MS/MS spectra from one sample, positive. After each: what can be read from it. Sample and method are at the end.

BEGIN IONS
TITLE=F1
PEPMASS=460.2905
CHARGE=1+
81.0705 39 C6H9+
83.0498 74 C5H7O+
85.0654 39 C5H9O+
93.0704 48 C7H9+
95.0496 37 C6H7O+
95.0870 57
99.0445 100 C5H7O2+
107.0859 67 C8H11+
109.0651 46 C7H9O+
109.1015 49 C8H13+
111.0809 34 C7H11O+
119.0857 56 C9H11+
121.1014 32 C9H13+
123.0807 38 C8H11O+
125.0963 77 C8H13O+
133.0649 34 C9H9O+
133.1013 43 C10H13+
135.0807 33 C9H11O+
137.0961 49 C9H13O+
143.1067 31 C8H15O2+
149.0981 38
151.1120 31 C10H15O+
153.0913 32 C9H13O2+
165.0911 31 C10H13O2+
227.1275 44 C12H19O4+
239.1275 56 C13H19O4+
356.3155 37
427.2401 39
END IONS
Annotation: Composition C23H42NO8+; not identified further. A better scan would help confirm this. tR 4.1 min.

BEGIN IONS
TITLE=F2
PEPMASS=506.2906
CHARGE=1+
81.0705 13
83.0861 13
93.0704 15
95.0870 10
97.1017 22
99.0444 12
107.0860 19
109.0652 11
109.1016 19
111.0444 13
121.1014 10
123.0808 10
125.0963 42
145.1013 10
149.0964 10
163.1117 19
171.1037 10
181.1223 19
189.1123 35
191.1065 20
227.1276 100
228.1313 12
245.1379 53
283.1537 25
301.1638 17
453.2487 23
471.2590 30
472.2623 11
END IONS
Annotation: Fragments with one fitting formula: 149.0964 C10H13O+, 145.1013 C11H13+, 125.0963 C8H13O+, 123.0808 C8H11O+, 121.1014 C9H13+, 111.0444 C6H7O2+, 109.1016 C8H13+, 109.0652 C7H9O+, 107.0860 C8H11+, 99.0444 C5H7O2+, 97.1017 C7H13+, 93.0704 C7H9+, 83.0861 C6H11+, 81.0705 C6H9+. Ranked ion formulas (unconfirmed): C28H44NO5S+ (96% of fragment height). tR 4.1 min.

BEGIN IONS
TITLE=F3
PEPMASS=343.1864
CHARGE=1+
79.0548 27 C6H7+
81.0704 47 C6H9+
83.0861 57 C6H11+
93.0704 48 C7H9+
95.0860 67 C7H11+
97.0651 28 C6H9O+
97.1027 30
98.9846 80 H4O4P+
101.0965 50 C6H13O+
107.0859 61 C8H11+
109.0663 26
109.1014 39 C8H13+
119.0857 28 C9H11+
121.1013 38 C9H13+
123.0805 30 C8H11O+
124.9999 27 C2H6O4P+
125.0962 42 C8H13O+
133.1012 33 C10H13+
139.0754 30 C8H11O2+
143.0105 78 C2H8O5P+
149.0961 30 C10H13O+
167.1065 43 C10H15O2+
189.1146 34
199.0729 29 C6H16O5P+
243.0991 100 C8H20O6P+
273.1845 34
291.1952 75
309.2113 40
END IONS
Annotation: Likely formula C14H31O7P ([M+H]+, ion C14H32O7P+). Another ion of the same compound would help confirm this. tR 4.1 min.

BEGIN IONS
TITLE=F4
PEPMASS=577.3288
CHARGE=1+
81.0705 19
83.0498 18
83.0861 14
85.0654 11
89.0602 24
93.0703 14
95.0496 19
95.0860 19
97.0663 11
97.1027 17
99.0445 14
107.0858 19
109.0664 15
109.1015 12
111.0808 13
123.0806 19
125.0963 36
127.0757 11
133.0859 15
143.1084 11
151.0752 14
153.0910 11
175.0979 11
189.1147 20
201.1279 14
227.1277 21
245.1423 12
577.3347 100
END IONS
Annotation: Fragments with one fitting formula: 127.0757 C7H11O2+, 125.0963 C8H13O+, 123.0806 C8H11O+, 111.0808 C7H11O+, 109.1015 C8H13+, 107.0858 C8H11+, 99.0445 C5H7O2+, 95.0860 C7H11+, 95.0496 C6H7O+, 93.0703 C7H9+, 89.0602 C4H9O2+, 85.0654 C5H9O+, 83.0861 C6H11+, 83.0498 C5H7O+, 81.0705 C6H9+. Commonly read as 89.0602 (polyethylene glycol unit), though other structures fit. tR 4.1 min.

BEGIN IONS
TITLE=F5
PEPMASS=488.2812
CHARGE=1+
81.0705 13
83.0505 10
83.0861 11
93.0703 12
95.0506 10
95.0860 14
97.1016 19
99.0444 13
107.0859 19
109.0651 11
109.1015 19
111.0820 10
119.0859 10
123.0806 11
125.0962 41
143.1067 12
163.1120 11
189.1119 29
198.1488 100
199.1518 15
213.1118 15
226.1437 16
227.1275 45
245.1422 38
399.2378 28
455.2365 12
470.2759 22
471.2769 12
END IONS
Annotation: Fragments with one fitting formula: 163.1120 C11H15O+, 123.0806 C8H11O+, 119.0859 C9H11+, 109.1015 C8H13+, 109.0651 C7H9O+, 107.0859 C8H11+, 99.0444 C5H7O2+, 97.1016 C7H13+, 95.0860 C7H11+, 93.0703 C7H9+, 83.0861 C6H11+, 81.0705 C6H9+. tR 4.1 min.

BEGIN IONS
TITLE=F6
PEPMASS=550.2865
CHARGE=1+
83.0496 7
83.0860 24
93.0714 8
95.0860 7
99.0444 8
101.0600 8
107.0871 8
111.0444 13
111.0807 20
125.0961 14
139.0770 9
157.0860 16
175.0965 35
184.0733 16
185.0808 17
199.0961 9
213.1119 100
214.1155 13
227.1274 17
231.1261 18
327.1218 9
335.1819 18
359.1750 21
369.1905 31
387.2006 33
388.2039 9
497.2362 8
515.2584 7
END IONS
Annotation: Fragments with one fitting formula: 111.0807 C7H11O+, 111.0444 C6H7O2+, 101.0600 C5H9O2+, 99.0444 C5H7O2+, 95.0860 C7H11+, 83.0860 C6H11+, 83.0496 C5H7O+. tR 4.1 min.

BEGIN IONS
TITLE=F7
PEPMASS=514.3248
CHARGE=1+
81.0705 6 C6H9+
85.0290 100 C4H5O2+
85.0653 5 C5H9O+
86.0323 5
89.0603 12 C4H9O2+
91.0394 6 C3H7O3+
93.0704 7 C7H9+
95.0497 7 C6H7O+
95.0861 7 C7H11+
97.0288 24 C5H5O2+
99.0445 18 C5H7O2+
107.0858 10 C8H11+
109.0287 9 C6H5O2+
109.0651 7 C7H9O+
109.1027 6
121.1014 5 C9H13+
123.0806 7 C8H11O+
125.0963 11 C8H13O+
127.0391 41 C6H7O3+
133.0860 7 C6H13O3+
145.0495 67 C6H9O4+
146.0528 5
149.0981 5
153.0911 6 C9H13O2+
163.0602 15 C6H11O5+
165.0913 5 C10H13O2+
167.1067 5 C10H15O2+
183.1018 7 C10H15O3+
END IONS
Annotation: Best ion formula, uncertain: C23H48NO11+. tR 4.2 min.

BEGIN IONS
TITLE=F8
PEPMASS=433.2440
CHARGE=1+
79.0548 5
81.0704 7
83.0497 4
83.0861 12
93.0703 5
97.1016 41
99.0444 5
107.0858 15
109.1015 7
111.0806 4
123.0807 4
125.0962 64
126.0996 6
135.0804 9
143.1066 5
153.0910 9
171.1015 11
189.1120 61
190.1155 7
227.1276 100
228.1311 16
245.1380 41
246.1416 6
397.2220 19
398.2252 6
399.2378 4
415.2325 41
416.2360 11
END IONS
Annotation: Reads as magnesium adduct ion (MgC18H39N3O5S+). tR 4.1 min.

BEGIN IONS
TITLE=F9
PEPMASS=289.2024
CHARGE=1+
81.0704 6 C6H9+
83.0497 8 C5H7O+
83.0860 14 C6H11+
93.0703 6 C7H9+
95.0859 8 C7H11+
97.0652 4
97.1016 4 C7H13+
99.0445 4
101.0601 100 C5H9O2+
102.0646 7
107.0859 6 C8H11+
109.1014 8 C8H13+
111.0443 22 C6H7O2+
111.0807 6 C7H11O+
119.0871 4
121.1012 5 C9H13+
129.0546 21 C6H9O3+
133.1013 5 C10H13+
135.1170 6 C10H15+
139.0753 6 C8H11O2+
147.0651 18 C6H11O4+
147.1167 4
153.1273 5 C10H17O+
163.1114 4
245.1420 5
253.1791 9 C15H25O3+
271.1904 4
273.1890 4
END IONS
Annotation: Tentatively 6-(9-hydroxynonoxy)-6-oxohexanoic acid, O=C(O)CCCCC(=O)OCCCCCCCCCO or a related isomer (C15H28O5, [M+H]+). tR 4.1 min.
Structure candidates for C15H28O5 [M+H]+, most likely first: 6-(9-hydroxynonoxy)-6-oxohexanoic acid, O=C(O)CCCCC(=O)OCCCCCCCCCO 0.37; other 0.63

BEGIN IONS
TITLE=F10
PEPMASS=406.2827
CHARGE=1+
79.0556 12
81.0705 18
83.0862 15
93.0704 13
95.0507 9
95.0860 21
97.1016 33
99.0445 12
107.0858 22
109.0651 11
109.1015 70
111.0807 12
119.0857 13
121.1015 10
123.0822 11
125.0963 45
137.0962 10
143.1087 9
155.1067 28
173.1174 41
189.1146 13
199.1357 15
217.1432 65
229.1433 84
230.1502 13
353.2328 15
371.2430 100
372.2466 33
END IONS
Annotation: Fragments with one fitting formula: 125.0963 C8H13O+, 121.1015 C9H13+, 119.0857 C9H11+, 111.0807 C7H11O+, 109.1015 C8H13+, 109.0651 C7H9O+, 107.0858 C8H11+, 99.0445 C5H7O2+, 97.1016 C7H13+, 95.0860 C7H11+, 93.0704 C7H9+, 83.0862 C6H11+, 81.0705 C6H9+. tR 4.1 min.

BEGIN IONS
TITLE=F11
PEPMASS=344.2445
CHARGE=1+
81.0705 48 C6H9+
83.0861 34 C6H11+
93.0704 61 C7H9+
95.0496 38 C6H7O+
95.0860 63 C7H11+
97.1017 32 C7H13+
99.0445 40 C5H7O2+
99.0820 30
107.0859 70 C8H11+
109.0651 33 C7H9O+
109.1016 51 C8H13+
111.0820 29
119.0858 42 C9H11+
121.1013 48 C9H13+
123.0806 38 C8H11O+
125.0977 52
133.1012 34 C10H13+
149.0963 33 C10H13O+
167.1066 47 C10H15O2+
189.1146 30 C12H15NO+•
193.1223 49
211.1360 61 C15H17N+•
226.2164 97 C14H28NO+
240.2320 100 C15H30NO+
273.1849 32 C18H25O2+
291.1952 84 C18H27O3+
293.2104 59
309.2056 34 C18H29O4+
END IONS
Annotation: Best ion formula, uncertain: C18H34NO5+. tR 4.2 min.

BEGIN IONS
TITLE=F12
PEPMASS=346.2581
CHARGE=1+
81.0705 49 C6H9+
83.0497 24 C5H7O+
83.0861 28 C6H11+
91.0547 47 C7H7+
93.0704 39 C7H9+
95.0496 34 C6H7O+
95.0870 45
99.0445 24 C5H7O2+
99.0809 36 C6H11O+
107.0871 44
109.0651 30 C7H9O+
109.1016 48 C8H13+
111.0820 24
119.0858 30 C9H11+
121.1013 30 C9H13+
123.0806 31 C8H11O+
125.0978 52
133.1030 30
147.1169 25 C11H15+
155.1066 37 C9H15O2+
173.1196 44 C12H15N+•
189.1147 26 C12H15NO+•
193.1224 46
211.1328 100
240.2323 26 C15H30NO+
293.2108 96 C18H29O3+
294.2138 29
311.2225 24 C18H31O4+
END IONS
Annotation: Composition C18H36NO5+; not identified further. tR 4.1 min.

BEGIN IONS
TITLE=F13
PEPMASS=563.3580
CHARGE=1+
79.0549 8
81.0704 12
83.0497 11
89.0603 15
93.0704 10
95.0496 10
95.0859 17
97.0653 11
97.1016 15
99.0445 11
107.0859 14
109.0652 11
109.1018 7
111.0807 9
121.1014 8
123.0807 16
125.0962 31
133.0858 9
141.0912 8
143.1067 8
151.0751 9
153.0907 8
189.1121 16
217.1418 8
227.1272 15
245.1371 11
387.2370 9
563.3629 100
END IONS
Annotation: Ranked ion formulas (unconfirmed): C32H51O8+ (95% of fragment height). If C32H51O8+: fragment formulas: 387.2370 C20H35O7+, 227.1272 C12H19O4+, 189.1121 C9H17O4+, 153.0907 C9H13O2+, 151.0751 C9H11O2+, 143.1067 C8H15O2+, 141.0912 C8H13O2+, 125.0962 C8H13O+, 123.0807 C8H11O+, 121.1014 C9H13+, 111.0807 C7H11O+, 109.1018 C8H13+, 109.0652 C7H9O+, 107.0859 C8H11+, 99.0445 C5H7O2+, 97.1016 C7H13+, 97.0653 C6H9O+, 95.0859 C7H11+, 95.0496 C6H7O+, 93.0704 C7H9+, 83.0497 C5H7O+, 81.0704 C6H9+, 79.0549 C6H7+. tR 4.2 min.

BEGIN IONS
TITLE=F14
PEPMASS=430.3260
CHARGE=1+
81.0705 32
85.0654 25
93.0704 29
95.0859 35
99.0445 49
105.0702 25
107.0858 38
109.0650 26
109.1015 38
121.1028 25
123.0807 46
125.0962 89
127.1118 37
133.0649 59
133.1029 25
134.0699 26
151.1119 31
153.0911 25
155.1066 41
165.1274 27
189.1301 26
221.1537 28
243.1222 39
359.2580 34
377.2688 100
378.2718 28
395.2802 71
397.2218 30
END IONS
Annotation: Fragments with one fitting formula: 123.0807 C8H11O+, 109.1015 C8H13+, 109.0650 C7H9O+, 107.0858 C8H11+, 105.0702 C8H9+, 99.0445 C5H7O2+, 95.0859 C7H11+, 93.0704 C7H9+, 85.0654 C5H9O+, 81.0705 C6H9+. tR 4.1 min.

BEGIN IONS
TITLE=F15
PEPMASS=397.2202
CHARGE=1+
79.0548 15 C6H7+
81.0704 16 C6H9+
83.0498 8 C5H7O+
83.0861 20 C6H11+
85.0655 8 C5H9O+
93.0703 16 C7H9+
95.0495 9 C6H7O+
95.0870 11
97.1016 64 C7H13+
99.0445 19 C5H7O2+
107.0858 31 C8H11+
109.0652 9 C7H9O+
109.1015 22 C8H13+
111.0807 11 C7H11O+
123.0807 14 C8H11O+
125.0962 100 C8H13O+
126.0996 11
135.0806 16 C9H11O+
143.1066 11 C8H15O2+
153.0910 18 C9H13O2+
171.1017 21 C9H15O3+
189.1120 90 C9H17O4+
190.1155 9
209.1202 10
227.1276 82 C12H19O4+
228.1312 13
245.1422 21
397.2204 81 C19H34NaO7+ (precursor)
END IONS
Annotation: Best ion formula, uncertain: C19H34NaO7+. The call may need more than this one scan. tR 4.1 min.

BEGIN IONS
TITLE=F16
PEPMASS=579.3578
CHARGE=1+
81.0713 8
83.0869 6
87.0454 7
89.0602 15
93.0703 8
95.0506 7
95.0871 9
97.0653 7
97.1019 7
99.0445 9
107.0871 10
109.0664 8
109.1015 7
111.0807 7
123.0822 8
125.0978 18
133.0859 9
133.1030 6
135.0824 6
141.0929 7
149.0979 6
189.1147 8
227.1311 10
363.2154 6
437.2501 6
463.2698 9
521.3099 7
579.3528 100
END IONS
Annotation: Fragments with one fitting formula: 111.0807 C7H11O+, 109.1015 C8H13+, 99.0445 C5H7O2+, 97.1019 C7H13+, 97.0653 C6H9O+, 93.0703 C7H9+, 89.0602 C4H9O2+. Commonly read as 89.0602 (polyethylene glycol unit), though other structures fit. tR 4.1 min.

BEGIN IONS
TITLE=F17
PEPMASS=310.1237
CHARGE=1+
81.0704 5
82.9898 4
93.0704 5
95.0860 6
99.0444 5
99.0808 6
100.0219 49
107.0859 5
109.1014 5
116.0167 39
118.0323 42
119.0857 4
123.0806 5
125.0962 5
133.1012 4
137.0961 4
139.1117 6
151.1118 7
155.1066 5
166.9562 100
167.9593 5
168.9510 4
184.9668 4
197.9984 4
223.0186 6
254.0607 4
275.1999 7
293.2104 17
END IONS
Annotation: Fragments with one fitting formula: 109.1014 C8H13+, 99.0808 C6H11O+, 95.0860 C7H11+. tR 4.2 min.

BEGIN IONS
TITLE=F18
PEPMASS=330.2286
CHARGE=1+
81.0705 60 C6H9+
85.0653 35 C5H9O+
93.0713 64
95.0860 78 C7H11+
97.0652 51 C6H9O+
97.1016 31 C7H13+
99.0819 39
105.0715 28
107.0871 60
109.0652 31 C7H9O+
109.1015 59 C8H13+
119.0872 33
121.1015 43 C9H13+
123.0808 34 C8H11O+
125.0600 34 C7H9O2+
125.0962 60 C8H13O+
133.1012 32 C10H13+
139.1118 39 C9H15O+
140.0140 90
149.0598 61 C9H9O2+
155.1066 42 C9H15O2+
177.0286 100
214.1440 39 C11H20NO3+
277.1844 49
277.2203 41
293.2162 35
295.1951 39
295.2316 42
END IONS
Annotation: Best ion formula, uncertain: C17H32NO5+. A better scan would help confirm this. tR 4.2 min.

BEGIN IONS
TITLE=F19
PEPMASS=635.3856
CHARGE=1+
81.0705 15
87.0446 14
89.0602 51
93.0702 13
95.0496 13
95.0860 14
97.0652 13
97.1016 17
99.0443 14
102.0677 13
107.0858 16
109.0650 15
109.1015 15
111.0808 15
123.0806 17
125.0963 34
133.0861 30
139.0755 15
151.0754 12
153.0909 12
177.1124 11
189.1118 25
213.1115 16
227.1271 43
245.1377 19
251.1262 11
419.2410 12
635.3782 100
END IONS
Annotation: Fragments with one fitting formula: 133.0861 C6H13O3+, 125.0963 C8H13O+, 123.0806 C8H11O+, 111.0808 C7H11O+, 109.1015 C8H13+, 109.0650 C7H9O+, 107.0858 C8H11+, 99.0443 C5H7O2+, 97.1016 C7H13+, 97.0652 C6H9O+, 95.0860 C7H11+, 95.0496 C6H7O+, 93.0702 C7H9+, 89.0602 C4H9O2+, 87.0446 C4H7O2+, 81.0705 C6H9+. Commonly read as 133.0861 (polyethylene glycol unit), 89.0602 (polyethylene glycol unit), though other structures fit. Ranked ion formulas (unconfirmed): C28H59O15+ (100% of fragment height). tR 4.2 min.

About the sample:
Listed for the study as a whole: Homo sapiens, environmental samples
Acquired on: Orbitrap (Q-Exactive)
Study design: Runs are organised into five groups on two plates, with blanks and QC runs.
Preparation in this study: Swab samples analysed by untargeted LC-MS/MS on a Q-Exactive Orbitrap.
Material: swab
Accession: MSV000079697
